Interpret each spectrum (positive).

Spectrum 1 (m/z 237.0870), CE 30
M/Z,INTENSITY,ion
222.0763,362,
220.0620,185,C11H10NO4+ loss of NH3
219.1144,297,
219.0899,88,
219.0783,74,C11H11N2O3+ loss of H2O
209.1050,82,
193.0734,213,
192.1035,82,
191.1189,95,
191.1030,93,
191.0832,120,C10H11N2O2+ loss of CH2O2
191.0720,84,
178.0876,184,C10H12NO2+ loss of CHNO2
177.0561,70,C10H9O3+ loss of CH4N2O
151.0401,73,C8H7O3+ loss of C3H6N2O
148.0881,72,
138.0534,104,
130.0508,723,C5H8NO3+
129.1030,134,
111.0447,128,C6H7O2+
108.0451,999,C6H6NO+
100.0764,104,C5H10NO+
86.0970,176,
84.0813,186,C5H10N+
84.0450,69,C4H6NO+
81.0340,87,C5H5O+
72.0813,133,
70.0656,191,C4H8N+
Interpretation: Likely formula C11H12N2O4 ([M+H]+, ion C11H13N2O4+). A better scan would help confirm this.

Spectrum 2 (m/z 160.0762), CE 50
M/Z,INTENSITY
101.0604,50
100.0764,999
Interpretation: The ion is C10H10NO+.

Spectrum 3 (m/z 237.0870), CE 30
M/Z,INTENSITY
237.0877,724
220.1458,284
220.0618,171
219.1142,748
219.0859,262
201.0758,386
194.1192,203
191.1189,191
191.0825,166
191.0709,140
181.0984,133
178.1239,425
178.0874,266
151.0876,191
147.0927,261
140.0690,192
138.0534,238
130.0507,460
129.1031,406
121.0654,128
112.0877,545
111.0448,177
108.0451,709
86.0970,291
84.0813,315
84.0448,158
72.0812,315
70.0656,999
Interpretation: Tentative composition C11H13N2O4+. A better scan would help confirm this.

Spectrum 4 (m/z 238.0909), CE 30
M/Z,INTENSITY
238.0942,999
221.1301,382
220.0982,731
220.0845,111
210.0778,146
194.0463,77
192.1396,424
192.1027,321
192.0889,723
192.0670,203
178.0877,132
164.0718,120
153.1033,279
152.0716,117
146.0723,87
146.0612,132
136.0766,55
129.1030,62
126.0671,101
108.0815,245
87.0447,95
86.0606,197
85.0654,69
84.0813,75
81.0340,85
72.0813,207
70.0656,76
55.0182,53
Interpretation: Tentative composition C11H13N2O4+. What was isolated is the M+1 isotope of that ion.

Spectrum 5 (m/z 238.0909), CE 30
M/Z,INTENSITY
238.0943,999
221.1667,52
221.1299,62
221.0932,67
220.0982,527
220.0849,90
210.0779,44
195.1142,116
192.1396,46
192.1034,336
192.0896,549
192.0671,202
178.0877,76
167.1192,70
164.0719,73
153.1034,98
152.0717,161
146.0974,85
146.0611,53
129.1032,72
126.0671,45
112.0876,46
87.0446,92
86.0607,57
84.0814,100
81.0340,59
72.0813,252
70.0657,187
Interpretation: Tentative composition C11H13N2O4+. What was isolated is the M+1 isotope of that ion.

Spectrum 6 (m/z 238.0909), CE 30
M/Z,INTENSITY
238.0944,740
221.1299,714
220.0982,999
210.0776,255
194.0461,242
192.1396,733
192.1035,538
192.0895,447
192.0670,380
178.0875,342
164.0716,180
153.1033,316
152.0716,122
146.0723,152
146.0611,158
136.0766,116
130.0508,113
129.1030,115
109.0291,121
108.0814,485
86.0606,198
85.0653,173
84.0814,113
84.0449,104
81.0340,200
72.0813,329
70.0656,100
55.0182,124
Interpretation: Likely formula C11H12N2O4 ([M+H]+, ion C11H13N2O4+). What was isolated is the M+1 isotope of that ion.

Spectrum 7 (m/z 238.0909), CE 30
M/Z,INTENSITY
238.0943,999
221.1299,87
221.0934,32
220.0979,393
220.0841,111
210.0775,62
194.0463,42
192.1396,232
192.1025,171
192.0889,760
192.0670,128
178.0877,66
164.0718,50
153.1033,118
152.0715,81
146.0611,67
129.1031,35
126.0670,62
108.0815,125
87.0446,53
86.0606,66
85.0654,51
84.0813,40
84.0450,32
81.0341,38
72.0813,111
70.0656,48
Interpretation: Tentative composition C11H13N2O4+. What was isolated is the M+1 isotope of that ion.

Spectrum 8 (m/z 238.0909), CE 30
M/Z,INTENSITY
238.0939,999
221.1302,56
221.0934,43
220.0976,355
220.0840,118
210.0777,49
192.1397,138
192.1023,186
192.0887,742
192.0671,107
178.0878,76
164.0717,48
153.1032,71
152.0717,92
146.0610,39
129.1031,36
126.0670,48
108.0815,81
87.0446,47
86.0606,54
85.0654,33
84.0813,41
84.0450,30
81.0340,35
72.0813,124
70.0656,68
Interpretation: Tentative composition C11H13N2O4+. What was isolated is the M+1 isotope of that ion.

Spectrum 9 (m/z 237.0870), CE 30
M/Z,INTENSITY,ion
222.0763,953,
220.0622,174,C11H10NO4+ loss of NH3
219.1142,368,
219.0894,181,
209.1048,144,
209.0689,101,C10H11NO4+•
194.0939,125,
193.0734,433,
191.1191,114,
191.1028,119,
191.0830,136,C10H11N2O2+ loss of CH2O2
178.0875,140,C10H12NO2+ loss of CHNO2
178.0622,127,
177.0560,102,C10H9O3+ loss of CH4N2O
156.0414,99,
151.0400,112,C8H7O3+ loss of C3H6N2O
148.0880,153,
130.0507,773,C5H8NO3+
129.1030,113,
120.0816,440,C8H10N+
111.0448,214,C6H7O2+
108.0451,999,C6H6NO+
100.0764,150,C5H10NO+
86.0970,213,
84.0813,212,C5H10N+
81.0340,127,C5H5O+
72.0813,105,
70.0656,166,C4H8N+
Interpretation: Likely formula C11H12N2O4 ([M+H]+, ion C11H13N2O4+). A better scan would help confirm this.

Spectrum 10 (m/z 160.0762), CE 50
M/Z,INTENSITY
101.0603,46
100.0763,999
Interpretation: The ion is C10H10NO+.

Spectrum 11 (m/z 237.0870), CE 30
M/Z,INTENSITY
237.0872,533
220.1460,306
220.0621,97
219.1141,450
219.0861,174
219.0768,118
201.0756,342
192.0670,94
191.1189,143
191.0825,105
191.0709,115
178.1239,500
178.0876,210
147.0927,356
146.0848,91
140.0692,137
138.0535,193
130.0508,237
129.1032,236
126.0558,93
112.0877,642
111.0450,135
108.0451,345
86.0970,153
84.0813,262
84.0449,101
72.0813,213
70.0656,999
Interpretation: Tentative composition C11H13N2O4+. A better scan would help confirm this.

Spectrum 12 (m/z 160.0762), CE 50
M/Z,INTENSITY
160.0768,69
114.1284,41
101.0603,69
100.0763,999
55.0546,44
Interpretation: The ion is C10H10NO+.

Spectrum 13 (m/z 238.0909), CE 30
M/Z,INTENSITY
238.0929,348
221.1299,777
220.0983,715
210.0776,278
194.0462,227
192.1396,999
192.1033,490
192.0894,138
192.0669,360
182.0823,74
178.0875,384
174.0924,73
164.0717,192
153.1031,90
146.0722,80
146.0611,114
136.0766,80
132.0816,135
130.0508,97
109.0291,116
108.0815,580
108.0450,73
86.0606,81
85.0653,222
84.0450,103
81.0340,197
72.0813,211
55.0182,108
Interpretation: Tentative composition C11H13N2O4+. What was isolated is the M+1 isotope of that ion.

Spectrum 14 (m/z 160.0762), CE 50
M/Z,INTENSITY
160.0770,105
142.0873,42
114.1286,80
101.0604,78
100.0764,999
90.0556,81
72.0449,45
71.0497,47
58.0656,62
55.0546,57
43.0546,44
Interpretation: The ion is C10H10NO+. A better scan would help confirm this.

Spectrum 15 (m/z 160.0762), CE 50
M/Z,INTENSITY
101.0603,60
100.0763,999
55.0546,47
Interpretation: The ion is C10H10NO+.

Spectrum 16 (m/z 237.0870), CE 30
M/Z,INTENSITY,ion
222.0763,318,
220.0620,188,C11H10NO4+ loss of NH3
219.1143,394,
219.0903,80,
219.0787,102,
194.1190,95,
193.0732,149,
192.1034,110,
191.1187,119,
191.0833,102,C10H11N2O2+ loss of CH2O2
191.0721,86,
178.1240,85,
178.0875,274,C10H12NO2+ loss of CHNO2
177.0562,81,C10H9O3+ loss of CH4N2O
151.0877,74,C8H11N2O+ loss of C3H2O3
147.0561,79,C8H7N2O+ loss of C3H6O3
140.0691,108,
138.0534,125,
130.0508,739,C5H8NO3+
129.1031,246,
112.0877,104,
111.0449,127,C6H7O2+
108.0451,999,C6H6NO+
86.0970,186,
84.0813,221,C5H10N+
84.0450,101,C4H6NO+
72.0813,223,
70.0656,283,C4H8N+
Interpretation: Likely formula C11H12N2O4 ([M+H]+, ion C11H13N2O4+). A better scan would help confirm this.

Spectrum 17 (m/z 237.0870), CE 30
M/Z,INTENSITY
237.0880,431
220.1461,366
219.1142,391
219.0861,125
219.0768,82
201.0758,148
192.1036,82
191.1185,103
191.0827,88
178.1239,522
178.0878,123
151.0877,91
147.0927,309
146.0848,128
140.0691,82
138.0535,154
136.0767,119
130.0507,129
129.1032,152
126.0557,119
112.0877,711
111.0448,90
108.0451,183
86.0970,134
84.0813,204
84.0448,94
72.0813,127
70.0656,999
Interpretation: Tentative composition C11H13N2O4+. A better scan would help confirm this.

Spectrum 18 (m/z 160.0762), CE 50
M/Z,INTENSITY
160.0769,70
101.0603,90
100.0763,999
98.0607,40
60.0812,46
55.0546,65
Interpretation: The ion is C10H10NO+.

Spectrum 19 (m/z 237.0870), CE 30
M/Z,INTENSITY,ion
237.0874,729,precursor
222.0763,199,
220.1462,158,
220.0620,188,C11H10NO4+ loss of NH3
219.1144,812,
219.0861,168,
219.0769,149,C11H11N2O3+ loss of H2O
201.0758,257,
194.1191,225,
192.1027,132,
191.1191,208,
191.0824,162,C10H11N2O2+ loss of CH2O2
191.0710,138,
178.1239,281,
178.0876,319,C10H12NO2+ loss of CHNO2
147.0928,143,C9H11N2+ loss of C2H2O4
140.0691,201,
138.0534,222,
130.0507,671,C5H8NO3+
129.1031,422,
112.0877,297,
111.0447,211,C6H7O2+
108.0451,999,C6H6NO+
86.0970,302,
84.0813,394,C5H10N+
84.0450,133,C4H6NO+
72.0813,324,
70.0656,578,C4H8N+
Interpretation: Likely formula C11H12N2O4 ([M+H]+, ion C11H13N2O4+). A better scan would help confirm this.

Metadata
MS platform: Thermo Orbitrap Exploris 480
Study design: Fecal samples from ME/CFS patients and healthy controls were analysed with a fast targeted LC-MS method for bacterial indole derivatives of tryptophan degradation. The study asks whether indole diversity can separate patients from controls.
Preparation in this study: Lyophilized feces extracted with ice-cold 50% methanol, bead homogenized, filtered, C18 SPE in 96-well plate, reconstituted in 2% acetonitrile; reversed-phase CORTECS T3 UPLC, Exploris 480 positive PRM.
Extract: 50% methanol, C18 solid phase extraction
Clinical group: ME/CFS patient
Material: feces
Run details: chromatography: Reversed phase; CORTECS UPLC T3 (50 x 2.1mm, 1.6um)
Project: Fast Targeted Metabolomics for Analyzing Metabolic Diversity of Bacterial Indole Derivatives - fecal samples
